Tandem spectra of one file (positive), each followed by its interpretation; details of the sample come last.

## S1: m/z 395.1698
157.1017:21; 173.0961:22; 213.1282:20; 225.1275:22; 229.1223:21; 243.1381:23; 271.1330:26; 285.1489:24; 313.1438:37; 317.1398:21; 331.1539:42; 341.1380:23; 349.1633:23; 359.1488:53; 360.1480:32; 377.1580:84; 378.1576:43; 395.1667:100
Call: Neutral losses: 2 H2O to 359.1488, 3 H2O to 341.1380, CH2O2 + H2O to 331.1539. Small ions: 157.1017 C12H13+. RT 328 s.

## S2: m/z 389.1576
171.1166:3 C13H15+; 211.1116:3 C15H15O+ loss of C6H10O6; 225.1275:3 C16H17O+ loss of C5H8O6; 283.1333:4 C18H19O3+ loss of C3H6O4; 283.1701:3 C19H23O2+ loss of C2H2O5; 297.1490:4 C19H21O3+ loss of C2H4O4; 307.1689:4; 325.1433:7 C20H21O4+ loss of CH2O2 + H2O; 325.1810:6; 327.1571:5; 343.1558:5; 343.1924:5; 348.1467:4; 353.1356:5; 353.1784:7; 371.1486:21 C21H23O6+ loss of H2O; 371.1870:9; 389.1582:100 C21H25O7+ precursor
Call: Best ion formula, uncertain: C21H25O7+. This ion alone may not settle the call. (p = 0.63). RT 333 s.

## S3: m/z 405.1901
109.0648:10 C7H9O+; 157.1017:10 C12H13+; 253.1220:11 C17H17O2+ loss of C5H12O5; 281.1534:12 C19H21O2+ loss of C3H8O5; 295.1689:10 C20H23O2+ loss of C2H6O5; 299.1648:10 C19H23O3+ loss of C3H6O4; 323.1641:16 C21H23O3+ loss of CH6O4; 327.1600:10 C20H23O4+ loss of C2H6O3; 341.1747:25 C21H25O4+ loss of CH2O2 + H2O; 343.1533:10 C20H23O5+ loss of C2H6O2; 351.1594:10 C22H23O4+ loss of 3 H2O; 359.1436:12; 359.1860:13 C21H27O5+ loss of CH2O2; 364.1394:10; 369.1709:23 C22H25O5+ loss of 2 H2O; 387.1435:26; 387.1818:44; 405.1913:100 C22H29O7+ precursor
Call: Ion C22H29O7+, likely [M+H]+ of C22H28O7; structure open. (p = 0.84). RT 338 s.

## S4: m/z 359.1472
169.1006:3 C13H13+ loss of C5H11NaO6; 183.1168:3 C14H15+ loss of C4H9NaO6; 211.1112:3 C15H15O+ loss of C3H9NaO5; 225.1264:3 C16H17O+ loss of C2H7NaO5; 253.1224:4 C17H17O2+ loss of CH7NaO4; 295.1325:3; 295.1688:4; 297.1480:3; 313.1433:6; 313.1801:4; 315.1561:3 C17H24NaO4+ loss of CO2; 318.1347:3; 323.1300:3; 323.1629:3; 324.1517:3; 341.1378:15; 341.1755:5; 359.1466:100 C18H24NaO6+ precursor
Call: Ion C18H24NaO6+, likely [M+Na]+ of C18H24O6; structure open. This ion alone may not settle the call. (p = 0.78). RT 340 s.

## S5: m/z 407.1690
161.0958:10 C11H13O+; 173.0959:11 C12H13O+; 255.1383:13 C17H19O2+ loss of C4H8O6; 283.1330:13 C18H19O3+ loss of C3H8O5; 297.1483:11 C19H21O3+ loss of C2H6O5; 315.1594:10 C19H23O4+ loss of C2H4O4; 325.1432:15 C20H21O4+ loss of CH6O4; 325.1802:14; 343.1532:21 C20H23O5+ loss of CH2O2 + H2O; 343.1911:16; 353.1758:11; 361.1606:15; 371.1436:19; 371.1898:19; 389.1539:42; 389.1978:19; 390.1551:11; 407.1686:100 C21H27O8+ precursor
Call: Best ion formula, uncertain: C21H27O8+. (p = 0.71). RT 344 s.

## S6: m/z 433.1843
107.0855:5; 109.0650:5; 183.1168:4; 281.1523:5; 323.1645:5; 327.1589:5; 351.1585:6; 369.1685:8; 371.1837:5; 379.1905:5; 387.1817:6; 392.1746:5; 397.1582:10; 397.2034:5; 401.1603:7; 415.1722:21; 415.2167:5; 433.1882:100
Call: Neutral losses: CH2O2 + H2O to 369.1685. Small ions: 109.0650 C7H9O+, 107.0855 C8H11+. RT 346 s.

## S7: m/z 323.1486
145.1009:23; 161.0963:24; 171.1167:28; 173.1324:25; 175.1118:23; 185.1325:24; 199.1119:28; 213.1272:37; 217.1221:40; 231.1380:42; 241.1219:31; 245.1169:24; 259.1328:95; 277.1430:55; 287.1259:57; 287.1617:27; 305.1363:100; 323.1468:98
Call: Neutral losses: CH2O2 to 277.1430, CH2O2 + H2O to 259.1328, C6H10O5 to 161.0963. Small ions: 173.1324 C13H17+, 171.1167 C13H15+, 145.1009 C11H13+. RT 353 s.

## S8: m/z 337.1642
145.1008:18 C11H13+ loss of C7H12O6; 157.1010:25 C12H13+ loss of C6H12O6; 171.1170:26 C13H15+ loss of C5H10O6; 173.0961:19 C12H13O+ loss of C6H12O5; 185.1322:27 C14H17+ loss of C4H8O6; 199.1120:18 C14H15O+ loss of C4H10O5; 213.1276:27 C15H17O+ loss of C3H8O5; 217.1221:21 C14H17O2+ loss of C4H8O4; 227.1427:29 C16H19O+ loss of C2H6O5; 231.1378:35 C15H19O2+ loss of C3H6O4; 245.1537:29 C16H21O2+ loss of C2H4O4; 255.1380:36 C17H19O2+ loss of CH6O4; 259.1326:27 C16H19O3+ loss of C2H6O3; 273.1481:84 C17H21O3+ loss of CH2O2 + H2O; 291.1591:51 C17H23O4+ loss of CH2O2; 301.1435:63 C18H21O4+ loss of 2 H2O; 319.1526:100; 337.1653:93 C18H25O6+ precursor
Call: The ion is C18H25O6+. (p = 1.00). RT 354 s.

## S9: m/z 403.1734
157.1008:4 C12H13+; 171.1167:3 C13H15+; 215.1067:4 C14H15O2+ loss of C6H13NaO5; 279.1373:3 C19H19O2+ loss of CH9NaO5; 297.1487:5 C19H21O3+ loss of CH7NaO4; 311.1647:4 C20H23O3+ loss of H5NaO4; 321.1493:4; 325.1429:3 C20H21O4+ loss of H7NaO3; 339.1577:6 C19H24NaO4+ loss of CH2O2 + H2O; 339.1950:3; 341.1734:5 C19H26NaO4+ loss of CH2O3; 357.1694:6; 362.1629:7; 367.1512:5; 367.1948:5; 385.1630:17 C20H26NaO6+ loss of H2O; 385.2065:7; 403.1735:100 C20H28NaO7+ precursor
Call: Best ion formula, uncertain: C20H28NaO7+. A better scan would help confirm this. (p = 0.71). RT 357 s.

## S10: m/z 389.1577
145.1010:3 C11H13+; 195.1170:3 C15H15+ loss of C6H10O7; 199.1119:3 C14H15O+ loss of C7H10O6; 255.1376:3 C17H19O2+ loss of C4H6O5; 269.1535:3 C18H21O2+ loss of C3H4O5; 297.1486:4 C19H21O3+ loss of C2H4O4; 325.1440:4 C20H21O4+ loss of CH2O2 + H2O; 325.1803:5; 327.1574:3; 343.1544:6 C20H23O5+ loss of CH2O2; 343.1918:3; 345.1700:3 C20H25O5+ loss of CO2; 348.1487:4; 353.1372:4 C21H21O5+ loss of 2 H2O; 353.1761:5; 371.1482:13 C21H23O6+ loss of H2O; 371.1866:10; 389.1576:100 C21H25O7+ precursor
Call: Best ion formula, uncertain: C21H25O7+. A better scan would help confirm this. (p = 0.59). RT 358 s.

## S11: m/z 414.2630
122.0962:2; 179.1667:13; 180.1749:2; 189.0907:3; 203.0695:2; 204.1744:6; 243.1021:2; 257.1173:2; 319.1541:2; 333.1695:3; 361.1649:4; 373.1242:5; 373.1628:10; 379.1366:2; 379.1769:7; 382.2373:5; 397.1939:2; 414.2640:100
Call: Neutral losses: CH4O to 382.2373. Small ions: 122.0962 C8H12N+. RT 361 s.

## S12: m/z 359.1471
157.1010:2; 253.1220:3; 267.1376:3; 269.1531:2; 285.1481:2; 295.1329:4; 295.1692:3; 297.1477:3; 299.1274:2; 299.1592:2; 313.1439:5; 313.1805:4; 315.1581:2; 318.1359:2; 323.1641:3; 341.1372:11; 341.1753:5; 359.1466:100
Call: Neutral losses: H2O to 341.1372, CO2 to 315.1581, C2H2O3 to 285.1481. Small ions: 157.1010 C12H13+. RT 365 s.

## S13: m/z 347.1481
157.1011:6 C12H13+ loss of C7H10O6; 159.1168:6 C12H15+ loss of C7H8O6; 171.1168:7 C13H15+ loss of C6H8O6; 197.1320:5 C15H17+ loss of C4H6O6; 213.1273:7 C15H17O+ loss of C4H6O5; 241.1224:8 C16H17O2+ loss of C3H6O4; 255.1376:10 C17H19O2+ loss of C2H4O4; 257.1535:6 C17H21O2+ loss of C2H2O4; 283.1329:14 C18H19O3+ loss of CH2O2 + H2O; 283.1688:11; 285.1475:5 C18H21O3+ loss of CH2O3; 301.1432:20 C18H21O4+ loss of CH2O2; 301.1793:9; 311.1275:7 C19H19O4+ loss of 2 H2O; 311.1639:9; 329.1377:22 C19H21O5+ loss of H2O; 329.1755:14; 347.1469:100 C19H23O6+ precursor
Call: Ion C19H23O6+, likely [M+H]+ of C19H22O6; structure open. (p = 0.78). RT 365 s.
Chance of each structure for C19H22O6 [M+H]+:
- Gibberellic acid, C=C1CC23CC1(O)CCC2C12C=CC(O)C(C)(C(=O)O1)C2C3C(=O)O, p=0.09
- Ponalactone A, CC(C)C1OC(=O)C=C2C1=CC1OC(=O)C3(C)C(O)C4OC4C2(C)C13, p=0.06
- something else, p=0.85

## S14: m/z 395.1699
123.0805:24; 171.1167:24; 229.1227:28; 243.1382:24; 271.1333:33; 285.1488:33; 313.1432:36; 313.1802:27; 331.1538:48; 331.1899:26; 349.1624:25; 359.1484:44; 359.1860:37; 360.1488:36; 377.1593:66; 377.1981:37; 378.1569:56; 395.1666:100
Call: Neutral losses: H2O to 377.1593, 2 H2O to 359.1484, CH2O2 + H2O to 331.1538. Small ions: 171.1167 C13H15+, 123.0805 C8H11O+. RT 366 s.

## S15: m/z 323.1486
159.1170:24 C12H15+ loss of C5H8O6; 171.1166:26 C13H15+ loss of C4H8O6; 173.1324:23 C13H17+ loss of C4H6O6; 175.1117:22 C12H15O+ loss of C5H8O5; 203.1067:23 C13H15O2+ loss of C4H8O4; 213.1276:24 C15H17O+ loss of C2H6O5; 217.1223:39 C14H17O2+ loss of C3H6O4; 231.1381:42 C15H19O2+ loss of C2H4O4; 241.1222:29 C16H17O2+ loss of CH6O4; 245.1164:23 C15H17O3+ loss of C2H6O3; 259.1331:58 C16H19O3+ loss of CH2O2 + H2O; 259.1693:38; 277.1440:54 C16H21O4+ loss of CH2O2; 287.1283:45 C17H19O4+ loss of 2 H2O; 287.1643:35; 305.1389:83 C17H21O5+ loss of H2O; 305.1749:57; 323.1486:100 C17H23O6+ precursor
Call: Ion C17H23O6+, likely [M+H]+ of C17H22O6; structure open. (p = 0.89). RT 374 s.

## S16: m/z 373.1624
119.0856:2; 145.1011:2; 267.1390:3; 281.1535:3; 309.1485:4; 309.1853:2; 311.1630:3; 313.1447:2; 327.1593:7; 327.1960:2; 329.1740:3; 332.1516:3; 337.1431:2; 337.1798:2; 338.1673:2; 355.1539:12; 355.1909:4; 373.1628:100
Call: Best ion formula, uncertain: C19H26NaO6+. A better scan would help confirm this. RT 374 s.

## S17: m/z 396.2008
255.1384:12 C17H19O2+ loss of C3H11NO5; 269.1539:18 C18H21O2+ loss of C2H9NO5; 271.1692:11 C18H23O2+ loss of C2H7NO5; 273.1484:17 C17H21O3+ loss of C3H9NO4; 283.1331:11 C18H19O3+ loss of C2H11NO4; 287.1642:17 C18H23O3+ loss of C2H7NO4; 297.1483:26 C19H21O3+ loss of CH9NO4; 301.1439:17 C18H21O4+ loss of C2H9NO3; 315.1590:53 C19H23O4+ loss of CH7NO3; 319.1538:22 C18H23O5+ loss of C2H7NO2; 325.1432:14 C20H21O4+ loss of H9NO3; 333.1697:40 C19H25O5+ loss of CH5NO2; 343.1537:47 C20H23O5+ loss of 2 H2O + NH3; 355.1525:17; 361.1268:17; 361.1647:100 C20H25O6+ loss of H2O + NH3; 379.1364:21; 379.1767:100
Call: Ion C20H30NO7+, likely [M+NH4]+ of C20H26O7; structure open. (p = 0.97). RT 375 s.

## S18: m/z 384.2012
117.0909:25 C6H13O2+; 151.0753:18 C9H11O2+; 257.1534:16 C17H21O2+ loss of C2H9NO5; 259.1692:17 C17H23O2+ loss of C2H7NO5; 285.1485:25 C18H21O3+ loss of CH9NO4; 287.1642:17 C18H23O3+ loss of CH7NO4; 289.1436:20 C17H21O4+ loss of C2H9NO3; 303.1588:43 C18H23O4+ loss of CH7NO3; 307.1538:16 C17H23O5+ loss of C2H7NO2; 313.1436:14 C19H21O4+ loss of H9NO3; 321.1696:40 C18H25O5+ loss of CH5NO2; 331.1538:60 C19H23O5+ loss of 2 H2O + NH3; 331.1902:16; 343.1526:23; 349.1272:16; 349.1646:100 C19H25O6+ loss of H2O + NH3; 367.1369:15; 367.1754:71 C19H27O7+ loss of NH3
Call: Ion C19H30NO7+, likely [M+NH4]+ of C19H26O7; structure open. A better scan would help confirm this. (p = 0.85). RT 375 s.

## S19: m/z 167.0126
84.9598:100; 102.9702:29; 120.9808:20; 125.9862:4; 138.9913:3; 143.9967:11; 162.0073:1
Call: Reads as inorganic or metal-containing ion. (p = 0.80). RT 376 s.

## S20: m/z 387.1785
119.0854:4 C9H11+; 157.1012:3 C12H13+; 195.1167:3 C15H15+ loss of C7H12O6; 267.1379:3 C18H19O2+ loss of C4H8O4; 281.1552:4; 295.1694:4 C20H23O2+ loss of C2H4O4; 309.1477:3 C20H21O3+ loss of C2H6O3; 323.1645:6 C21H23O3+ loss of CH2O2 + H2O; 325.1784:3; 327.1597:3 C20H23O4+ loss of C2H4O2; 341.1750:7 C21H25O4+ loss of CH2O2; 343.1506:4; 346.1329:5; 346.1675:5; 351.1584:4 C22H23O4+ loss of 2 H2O; 352.1838:3; 369.1700:14 C22H25O5+ loss of H2O; 387.1791:100 C22H27O6+ precursor
Call: Best ion formula, uncertain: C22H27O6+. A better scan would help confirm this. (p = 0.76). RT 382 s.

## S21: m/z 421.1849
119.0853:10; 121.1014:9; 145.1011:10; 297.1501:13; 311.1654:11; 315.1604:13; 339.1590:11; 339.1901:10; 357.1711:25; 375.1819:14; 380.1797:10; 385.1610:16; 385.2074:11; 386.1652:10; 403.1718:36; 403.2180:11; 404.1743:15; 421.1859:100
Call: The ion is C22H29O8+. RT 382 s.

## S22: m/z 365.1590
159.1166:23 C12H15+; 171.1168:30 C13H15+ loss of C6H10O7; 203.1066:34 C13H15O2+ loss of C6H10O5; 255.1379:29 C17H19O2+ loss of C2H6O5; 273.1484:25 C17H21O3+ loss of C2H4O4; 275.1643:26 C17H23O3+ loss of C2H2O4; 283.1689:41; 287.1277:26 C17H19O4+ loss of C2H6O3; 301.1433:46 C18H21O4+ loss of CH2O2 + H2O; 301.1795:46; 305.1382:24 C17H21O5+ loss of C2H4O2; 319.1537:49 C18H23O5+ loss of CH2O2; 329.1376:42 C19H21O5+ loss of 2 H2O; 329.1750:57; 347.1480:72 C19H23O6+ loss of H2O; 347.1855:67; 348.1512:25; 365.1581:100 C19H25O7+ precursor
Call: Ion C19H25O7+, likely [M+H]+ of C19H24O7; structure open. (p = 0.86). RT 384 s.

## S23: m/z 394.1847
173.0962:12 C12H13O+; 267.1380:12 C18H19O2+ loss of C2H9NO5; 271.1333:11 C17H19O3+ loss of C3H9NO4; 285.1482:13 C18H21O3+ loss of C2H7NO4; 295.1331:9 C19H19O3+ loss of CH9NO4; 313.1431:27 C19H21O4+ loss of CH7NO3; 313.1799:13; 315.1588:23 C19H23O4+ loss of CH5NO3; 317.1382:15 C18H21O5+ loss of C2H7NO2; 331.1545:48 C19H23O5+ loss of CH5NO2; 341.1378:25 C20H21O5+ loss of 2 H2O + NH3; 341.1753:17; 359.1488:67 C20H23O6+ loss of H2O + NH3; 359.1864:18; 376.1778:9; 377.1579:100; 377.1956:12; 394.1870:31 C20H28NO7+ precursor
Call: Ion C20H28NO7+, likely [M+NH4]+ of C20H24O7; structure open. (p = 0.97). RT 385 s.

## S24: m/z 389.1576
107.0854:3 C8H11+; 183.1172:3 C14H15+; 209.1326:3 C16H17+ loss of C3H9NaO7; 283.1693:4; 297.1487:4 C19H21O3+ loss of H5NaO4; 297.1855:3; 307.1688:3; 325.1430:4; 325.1801:7; 327.1576:4 C18H24NaO4+ loss of CH2O3; 343.1535:6; 343.1903:5; 345.1683:4 C18H26NaO5+ loss of CO2; 348.1492:4; 353.1751:6; 371.1474:9 C19H24NaO6+ loss of H2O; 371.1855:12; 389.1570:100 C19H26NaO7+ precursor
Call: Best ion formula, uncertain: C19H26NaO7+. (p = 0.74). RT 388 s.

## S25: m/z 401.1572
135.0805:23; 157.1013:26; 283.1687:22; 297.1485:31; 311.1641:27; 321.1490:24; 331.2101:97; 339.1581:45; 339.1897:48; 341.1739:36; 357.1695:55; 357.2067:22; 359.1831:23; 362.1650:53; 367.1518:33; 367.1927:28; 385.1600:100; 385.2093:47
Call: Best ion formula, uncertain: C20H26NaO7+. A better scan would help confirm this. RT 390 s.

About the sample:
Source given for the study: environmental samples
Instrument: Q Exactive
Run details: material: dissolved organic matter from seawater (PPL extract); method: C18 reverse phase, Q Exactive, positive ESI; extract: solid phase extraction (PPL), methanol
Title: Lab ETNP 2017 and 2018
Accession: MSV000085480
